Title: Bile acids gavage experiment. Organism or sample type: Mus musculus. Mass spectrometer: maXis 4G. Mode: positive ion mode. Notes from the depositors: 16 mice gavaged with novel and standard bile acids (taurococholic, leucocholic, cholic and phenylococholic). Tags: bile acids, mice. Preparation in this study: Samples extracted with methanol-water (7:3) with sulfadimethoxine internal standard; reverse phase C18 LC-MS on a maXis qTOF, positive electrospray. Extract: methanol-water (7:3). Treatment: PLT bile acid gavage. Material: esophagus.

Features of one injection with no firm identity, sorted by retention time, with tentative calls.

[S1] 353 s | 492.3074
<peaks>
1) MZ 104.111 INT 0.21
2) MZ 119.073 INT 0.04
3) MZ 125.002 INT 0.13
4) MZ 135.005 INT 0.04
5) MZ 167.102 INT 0.05
6) MZ 183.045 INT 0.04 (C12H7O2+)
7) MZ 184.075 INT 1.00
8) MZ 185.080 INT 0.06
9) MZ 256.963 INT 0.04
10) MZ 271.947 INT 0.04
11) MZ 351.197 INT 0.04
</peaks>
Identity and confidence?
C24H47NO7P+; most likely C24H46NO7P as [M+H]+. No structure assigned. Confidence 0.83.

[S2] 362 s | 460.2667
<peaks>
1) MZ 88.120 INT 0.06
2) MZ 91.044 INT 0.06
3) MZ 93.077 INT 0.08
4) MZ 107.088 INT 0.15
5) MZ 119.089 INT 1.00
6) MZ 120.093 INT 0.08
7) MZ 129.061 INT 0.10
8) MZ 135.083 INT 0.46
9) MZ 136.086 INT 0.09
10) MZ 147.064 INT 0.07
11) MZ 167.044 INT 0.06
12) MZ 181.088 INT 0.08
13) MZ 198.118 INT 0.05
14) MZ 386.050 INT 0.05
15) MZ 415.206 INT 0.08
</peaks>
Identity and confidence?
Tentative composition C26H38NO6+. A better scan would help confirm this. Some main peaks are unassigned, so the spectrum may be mixed.

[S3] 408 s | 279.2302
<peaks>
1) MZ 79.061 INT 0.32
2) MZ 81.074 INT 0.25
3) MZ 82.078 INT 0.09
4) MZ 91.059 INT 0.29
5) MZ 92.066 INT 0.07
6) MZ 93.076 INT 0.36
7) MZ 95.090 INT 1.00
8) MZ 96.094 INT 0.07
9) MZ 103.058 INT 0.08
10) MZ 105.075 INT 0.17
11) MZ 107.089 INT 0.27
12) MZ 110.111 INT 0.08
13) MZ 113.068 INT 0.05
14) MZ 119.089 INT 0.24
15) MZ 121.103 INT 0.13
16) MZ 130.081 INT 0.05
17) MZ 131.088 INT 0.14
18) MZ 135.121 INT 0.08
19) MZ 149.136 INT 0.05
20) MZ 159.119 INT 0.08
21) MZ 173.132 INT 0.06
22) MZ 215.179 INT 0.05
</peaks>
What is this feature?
C18H31O2+; most likely C18H30O2 as [M+H]+. No structure assigned. Some main peaks are unassigned, so the spectrum may be mixed.

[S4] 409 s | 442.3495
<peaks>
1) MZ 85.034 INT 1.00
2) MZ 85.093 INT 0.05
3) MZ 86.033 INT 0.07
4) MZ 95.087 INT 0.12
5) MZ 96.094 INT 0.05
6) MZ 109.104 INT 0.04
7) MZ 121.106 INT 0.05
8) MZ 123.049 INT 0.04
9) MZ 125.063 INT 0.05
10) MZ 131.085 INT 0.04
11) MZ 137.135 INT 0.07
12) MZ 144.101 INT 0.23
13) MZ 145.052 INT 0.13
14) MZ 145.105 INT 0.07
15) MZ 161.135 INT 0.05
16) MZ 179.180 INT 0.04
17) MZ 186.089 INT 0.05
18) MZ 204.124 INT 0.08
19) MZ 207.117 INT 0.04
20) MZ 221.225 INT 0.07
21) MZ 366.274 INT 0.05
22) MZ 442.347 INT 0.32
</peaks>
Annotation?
Tentative composition C25H48NO5+. This ion alone may not settle the call. Some main peaks are unassigned, so the spectrum may be mixed.

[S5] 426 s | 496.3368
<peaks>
1) MZ 98.990 INT 0.11
2) MZ 104.110 INT 0.28
3) MZ 125.006 INT 0.05
4) MZ 135.006 INT 0.05
5) MZ 137.057 INT 0.07
6) MZ 140.069 INT 0.14
7) MZ 166.062 INT 0.05 (C5H13NO3P+)
8) MZ 184.073 INT 1.00
9) MZ 185.076 INT 0.08
10) MZ 193.123 INT 0.05 (C12H17O2+)
11) MZ 249.105 INT 0.05
12) MZ 258.109 INT 0.09 (C8H21NO6P+)
13) MZ 304.985 INT 0.06
14) MZ 313.279 INT 0.05
15) MZ 478.323 INT 0.05
16) MZ 496.341 INT 0.10 (precursor)
</peaks>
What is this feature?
Tentative composition C24H51NO7P+. This ion alone may not settle the call. Confidence 0.89.

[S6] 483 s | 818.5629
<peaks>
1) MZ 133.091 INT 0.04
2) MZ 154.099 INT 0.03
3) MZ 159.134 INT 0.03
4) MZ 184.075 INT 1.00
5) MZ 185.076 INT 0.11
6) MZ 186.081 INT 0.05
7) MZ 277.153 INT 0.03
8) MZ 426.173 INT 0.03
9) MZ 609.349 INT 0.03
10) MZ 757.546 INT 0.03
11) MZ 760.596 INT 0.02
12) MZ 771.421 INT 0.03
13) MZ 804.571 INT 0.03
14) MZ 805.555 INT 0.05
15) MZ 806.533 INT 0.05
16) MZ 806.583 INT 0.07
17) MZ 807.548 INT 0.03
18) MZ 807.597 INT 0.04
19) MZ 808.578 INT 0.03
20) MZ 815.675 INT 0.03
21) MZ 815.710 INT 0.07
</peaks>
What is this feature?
Tentative composition C47H81NO8P+. Confidence 0.73.

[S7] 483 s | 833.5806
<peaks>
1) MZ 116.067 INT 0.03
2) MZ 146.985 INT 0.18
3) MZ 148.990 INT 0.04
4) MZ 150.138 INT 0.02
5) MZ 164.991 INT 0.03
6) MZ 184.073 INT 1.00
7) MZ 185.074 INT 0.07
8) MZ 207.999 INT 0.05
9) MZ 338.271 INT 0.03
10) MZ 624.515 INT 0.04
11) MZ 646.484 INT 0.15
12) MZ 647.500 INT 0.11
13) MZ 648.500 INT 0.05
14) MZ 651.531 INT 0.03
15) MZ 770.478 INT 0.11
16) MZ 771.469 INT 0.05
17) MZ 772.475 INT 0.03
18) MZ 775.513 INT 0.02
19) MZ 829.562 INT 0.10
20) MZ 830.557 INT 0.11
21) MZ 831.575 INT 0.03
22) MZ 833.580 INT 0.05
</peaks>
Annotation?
Tentatively the lipid PC 40:7 (C48H82NO8P, [M+H]+). What was isolated is the M+1 isotope of that ion. Confidence 0.55.

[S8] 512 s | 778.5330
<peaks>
1) MZ 146.983 INT 0.26 (C4H4O4P+)
2) MZ 164.996 INT 0.03
3) MZ 184.074 INT 1.00
4) MZ 575.503 INT 0.04 (C37H67O4+)
5) MZ 576.504 INT 0.04
6) MZ 595.470 INT 0.04
7) MZ 597.481 INT 0.12
8) MZ 598.483 INT 0.06
9) MZ 719.458 INT 0.04
10) MZ 721.472 INT 0.14 (C40H68NO8P+•)
11) MZ 722.483 INT 0.05
12) MZ 778.535 INT 0.05 (precursor)
</peaks>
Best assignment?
C44H77NO8P+; most likely C44H76NO8P as [M+H]+. No structure assigned. Confidence 0.89.
